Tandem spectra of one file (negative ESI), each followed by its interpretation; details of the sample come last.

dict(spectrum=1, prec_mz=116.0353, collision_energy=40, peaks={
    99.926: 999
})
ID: Ion formula probably C4H6NO3-. Much of the strong signal is not assigned to this ion. The spectrum may be mixed. RT 5.6 min.

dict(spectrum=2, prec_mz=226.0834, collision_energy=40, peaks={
    66.035: (121, "C4H4N-"),
    93.046: (999, "C5H5N2-"),
    98.025: (86, "C4H4NO2-"),
    110.036: (206, "C4H4N3O-"),
    110.061: (82, "C6H8NO-"),
    117.929: 143,
    135.056: (198, "C7H7N2O- loss of C2H5NO3"),
    140.071: (108, "C7H10NO2- loss of C2H2N2O2"),
    226.085: (127, "C9H12N3O4- (precursor)")
})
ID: [M-H]- of C9H13N3O4; best candidate, uncertain: Deoxycytidine, N=c1ccn(C2CC(O)C(CO)O2)c(O)n1. Likely class: Pyrimidine nucleosides. (p = 0.67). RT 5.6 min.
Structure candidates for C9H13N3O4 [M-H]-, most likely first: Deoxycytidine, N=c1ccn(C2CC(O)C(CO)O2)c(O)n1 (0.67) | O=c1nccc(NC2CC(O)C(CO)O2)[nH]1 (0.04) | none of these (0.29)

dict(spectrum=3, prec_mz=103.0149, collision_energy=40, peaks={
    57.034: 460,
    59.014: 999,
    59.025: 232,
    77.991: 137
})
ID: Likely formula C2H4N2O3 ([M-H]-, ion C2H3N2O3-). The spectrum may be mixed. RT 5.6 min.

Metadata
Instrument: Thermo Q Exactive HF-X Orbitrap
Sample metadata: method: negative ion data-dependent MS/MS; run type: pooled QC; chromatography: HILIC; SeQuant ZIC- pHILIC (150 x 2.1mm,5um); material: Blood (serum)
Project: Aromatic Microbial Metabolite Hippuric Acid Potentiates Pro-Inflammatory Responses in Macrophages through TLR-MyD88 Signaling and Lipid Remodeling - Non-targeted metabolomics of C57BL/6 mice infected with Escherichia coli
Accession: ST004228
